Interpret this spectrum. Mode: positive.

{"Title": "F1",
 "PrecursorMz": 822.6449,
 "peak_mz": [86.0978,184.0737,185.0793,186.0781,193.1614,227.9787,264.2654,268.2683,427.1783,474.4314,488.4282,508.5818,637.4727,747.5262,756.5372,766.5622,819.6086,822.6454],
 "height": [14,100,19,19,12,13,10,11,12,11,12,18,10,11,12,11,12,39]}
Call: Best ion formula, uncertain: C45H90N3NaO6P+. Another ion of the same compound would help confirm this. It comes off at 10.1 min.
Fragment ions: m/z 264.2654 C16H35NNa+ | m/z 508.5818 C35H74N+ | m/z 822.6454 C45H90N3NaO6P+ precursor

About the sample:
Organism: Homo sapiens
MS platform: maXis
Sample metadata: clinical group: cystic fibrosis; material: cystic fibrosis sputum; treatment: culture in medium at set pH; dose: pH 8
Title: WinCF pH Experiment Dec 2015
